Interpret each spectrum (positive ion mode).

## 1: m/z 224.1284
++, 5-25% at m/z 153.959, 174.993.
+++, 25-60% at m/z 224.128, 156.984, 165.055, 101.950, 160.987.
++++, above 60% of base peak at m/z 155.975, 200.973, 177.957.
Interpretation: Best ion formula, uncertain: C12H18NO3+. This scan alone may not settle the call. Some main peaks are unassigned, so the spectrum may be mixed. tR 759 s.

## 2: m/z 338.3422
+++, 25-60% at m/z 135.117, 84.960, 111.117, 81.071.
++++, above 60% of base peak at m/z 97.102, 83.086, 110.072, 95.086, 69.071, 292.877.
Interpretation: A weak lead: FA 22:1 amide, C22H43NO, [M+H]+. Confidence 0.53. tR 759 s.
Fragment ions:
- 69.071: C5H9+
- 81.071: C6H9+
- 83.086: C6H11+
- 95.086: C7H11+
- 97.102: C7H13+
- 111.117: C8H15+
- 135.117: C10H15+

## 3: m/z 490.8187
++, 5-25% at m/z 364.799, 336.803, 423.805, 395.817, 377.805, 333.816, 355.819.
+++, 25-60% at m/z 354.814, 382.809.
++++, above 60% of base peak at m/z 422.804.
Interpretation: Reads as inorganic or metal-containing ion. Confidence 0.80. tR 759 s.

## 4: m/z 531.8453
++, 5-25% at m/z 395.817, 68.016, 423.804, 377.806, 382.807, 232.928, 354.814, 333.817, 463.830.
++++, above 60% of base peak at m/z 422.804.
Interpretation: Unassigned. tR 759 s.

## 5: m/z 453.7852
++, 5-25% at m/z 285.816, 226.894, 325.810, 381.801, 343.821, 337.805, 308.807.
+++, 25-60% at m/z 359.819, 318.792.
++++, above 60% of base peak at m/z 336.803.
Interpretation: Reads as inorganic or metal-containing ion. Confidence 0.80. tR 759 s.

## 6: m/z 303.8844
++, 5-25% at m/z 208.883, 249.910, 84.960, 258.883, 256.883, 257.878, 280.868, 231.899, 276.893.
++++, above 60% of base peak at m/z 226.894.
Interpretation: Reads as inorganic or metal-containing ion. Confidence 0.80. tR 760 s.

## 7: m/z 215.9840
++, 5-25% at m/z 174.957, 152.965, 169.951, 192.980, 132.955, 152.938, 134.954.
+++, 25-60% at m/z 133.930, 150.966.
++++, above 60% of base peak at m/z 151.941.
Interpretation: Reads as inorganic or metal-containing ion. Confidence 0.80. tR 760 s.

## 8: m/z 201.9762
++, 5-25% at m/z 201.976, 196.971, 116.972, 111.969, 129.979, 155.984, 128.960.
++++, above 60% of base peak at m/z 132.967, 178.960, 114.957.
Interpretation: Reads as inorganic or metal-containing ion. Confidence 0.80. tR 760 s.

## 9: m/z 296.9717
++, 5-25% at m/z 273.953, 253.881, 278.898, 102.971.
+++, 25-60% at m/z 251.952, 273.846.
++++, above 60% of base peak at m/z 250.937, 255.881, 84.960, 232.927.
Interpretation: Reads as inorganic or metal-containing ion. Confidence 0.80. tR 760 s.

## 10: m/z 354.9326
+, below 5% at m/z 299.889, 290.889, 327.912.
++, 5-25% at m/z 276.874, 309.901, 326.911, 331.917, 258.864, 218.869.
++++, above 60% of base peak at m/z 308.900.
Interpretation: Reads as inorganic or metal-containing ion. Confidence 0.80. tR 760 s.

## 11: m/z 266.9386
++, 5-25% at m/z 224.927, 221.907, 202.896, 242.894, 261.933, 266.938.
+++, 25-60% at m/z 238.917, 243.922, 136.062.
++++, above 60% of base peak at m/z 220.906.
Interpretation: Reads as inorganic or metal-containing ion. Confidence 0.80. tR 761 s.

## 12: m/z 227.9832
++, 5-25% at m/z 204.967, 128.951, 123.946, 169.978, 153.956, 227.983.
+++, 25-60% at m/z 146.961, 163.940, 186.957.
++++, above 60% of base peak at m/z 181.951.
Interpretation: Reads as inorganic or metal-containing ion. Confidence 0.80. tR 761 s.

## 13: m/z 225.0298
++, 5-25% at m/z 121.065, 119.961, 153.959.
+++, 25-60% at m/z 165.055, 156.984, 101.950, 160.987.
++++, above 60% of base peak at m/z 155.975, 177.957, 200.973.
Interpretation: Reads as inorganic or metal-containing ion. Confidence 0.80. tR 761 s.

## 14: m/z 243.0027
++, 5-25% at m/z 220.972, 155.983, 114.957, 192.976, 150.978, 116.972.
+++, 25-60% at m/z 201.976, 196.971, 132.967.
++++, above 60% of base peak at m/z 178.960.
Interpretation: Reads as inorganic or metal-containing ion. Confidence 0.80. tR 761 s.

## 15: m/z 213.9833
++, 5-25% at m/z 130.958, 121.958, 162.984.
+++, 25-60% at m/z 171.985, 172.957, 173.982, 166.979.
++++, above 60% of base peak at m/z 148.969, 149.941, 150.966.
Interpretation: Reads as inorganic or metal-containing ion. Confidence 0.80. tR 762 s.

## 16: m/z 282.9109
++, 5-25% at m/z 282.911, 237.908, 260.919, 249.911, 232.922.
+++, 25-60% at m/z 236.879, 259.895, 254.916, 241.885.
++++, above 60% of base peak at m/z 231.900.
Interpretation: Reads as inorganic or metal-containing ion. Confidence 0.80. tR 762 s.

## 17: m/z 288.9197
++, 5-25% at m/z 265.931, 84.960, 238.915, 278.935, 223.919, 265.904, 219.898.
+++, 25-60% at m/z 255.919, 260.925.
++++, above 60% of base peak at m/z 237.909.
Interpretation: Reads as inorganic or metal-containing ion. Confidence 0.80. tR 762 s.

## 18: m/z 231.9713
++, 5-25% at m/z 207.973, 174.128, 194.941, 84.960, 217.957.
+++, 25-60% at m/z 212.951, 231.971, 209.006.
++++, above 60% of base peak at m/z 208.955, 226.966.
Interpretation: Reads as inorganic or metal-containing ion. Confidence 0.80. tR 763 s.

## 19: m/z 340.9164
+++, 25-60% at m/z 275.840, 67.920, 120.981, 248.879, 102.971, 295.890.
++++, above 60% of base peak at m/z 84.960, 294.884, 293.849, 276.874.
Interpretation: Reads as inorganic or metal-containing ion. Confidence 0.80. tR 763 s.

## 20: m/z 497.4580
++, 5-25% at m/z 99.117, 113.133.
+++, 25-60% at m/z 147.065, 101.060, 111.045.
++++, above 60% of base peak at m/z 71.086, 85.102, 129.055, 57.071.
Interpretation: The ion is C31H61O4+. Likely class: Fatty Acyls. This scan alone may not settle the call. Confidence 0.91. tR 764 s.
Fragment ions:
- 57.071: C4H9+
- 71.086: C5H11+
- 85.102: C6H13+
- 99.117: C7H15+
- 101.060: C5H9O2+
- 111.045: C6H7O2+
- 113.133: C8H17+
- 129.055: C6H9O3+
- 147.065: C6H11O4+

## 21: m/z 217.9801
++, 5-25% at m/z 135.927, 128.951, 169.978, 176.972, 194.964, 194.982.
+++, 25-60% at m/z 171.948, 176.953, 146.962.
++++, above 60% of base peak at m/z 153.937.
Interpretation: Reads as inorganic or metal-containing ion. Confidence 0.80. tR 764 s.

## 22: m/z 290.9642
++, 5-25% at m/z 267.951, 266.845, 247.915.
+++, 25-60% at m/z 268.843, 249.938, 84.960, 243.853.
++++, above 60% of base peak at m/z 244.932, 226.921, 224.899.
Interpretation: Reads as inorganic or metal-containing ion. Confidence 0.80. tR 767 s.

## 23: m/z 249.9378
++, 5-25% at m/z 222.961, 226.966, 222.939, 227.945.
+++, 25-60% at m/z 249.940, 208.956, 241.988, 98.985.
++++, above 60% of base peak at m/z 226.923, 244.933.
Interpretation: Reads as inorganic or metal-containing ion. Confidence 0.80. tR 767 s.

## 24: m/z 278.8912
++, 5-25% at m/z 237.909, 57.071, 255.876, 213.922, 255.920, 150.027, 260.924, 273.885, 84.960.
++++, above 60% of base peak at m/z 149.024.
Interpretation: Reads as inorganic or metal-containing ion. Confidence 0.80. tR 769 s.

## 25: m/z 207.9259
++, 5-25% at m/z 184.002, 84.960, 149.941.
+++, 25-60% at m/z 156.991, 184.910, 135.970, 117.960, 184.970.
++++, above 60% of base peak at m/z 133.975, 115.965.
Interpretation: Reads as inorganic or metal-containing ion. Confidence 0.65. tR 769 s.

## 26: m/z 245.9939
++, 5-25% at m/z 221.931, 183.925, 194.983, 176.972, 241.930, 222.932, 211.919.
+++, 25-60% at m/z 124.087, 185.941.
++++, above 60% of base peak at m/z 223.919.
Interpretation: Reads as inorganic or metal-containing ion. Confidence 0.80. tR 770 s.

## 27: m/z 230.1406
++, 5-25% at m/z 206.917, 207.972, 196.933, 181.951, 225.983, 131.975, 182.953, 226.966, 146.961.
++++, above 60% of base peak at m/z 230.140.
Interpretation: Best ion formula, uncertain: C12H16N5+. The call may need more than this one scan. tR 771 s.

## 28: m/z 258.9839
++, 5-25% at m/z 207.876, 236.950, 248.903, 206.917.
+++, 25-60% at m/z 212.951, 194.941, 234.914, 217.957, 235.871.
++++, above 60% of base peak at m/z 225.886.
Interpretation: Reads as inorganic or metal-containing ion. Confidence 0.80. tR 771 s.

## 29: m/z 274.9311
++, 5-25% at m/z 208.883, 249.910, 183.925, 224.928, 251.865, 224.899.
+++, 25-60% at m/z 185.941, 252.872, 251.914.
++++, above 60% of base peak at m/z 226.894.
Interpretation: Reads as inorganic or metal-containing ion. Confidence 0.80. tR 772 s.

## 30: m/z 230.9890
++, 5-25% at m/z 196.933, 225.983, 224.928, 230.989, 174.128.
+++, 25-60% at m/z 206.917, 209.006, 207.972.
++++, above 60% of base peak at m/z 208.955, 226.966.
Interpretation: Reads as inorganic or metal-containing ion. Confidence 0.80. tR 776 s.

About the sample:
Organism or sample type: Mus musculus
Instrument: Q Exactive Plus
Material: cells
Strain: Neuro-2a
Treatment: acetamiprid
Dataset: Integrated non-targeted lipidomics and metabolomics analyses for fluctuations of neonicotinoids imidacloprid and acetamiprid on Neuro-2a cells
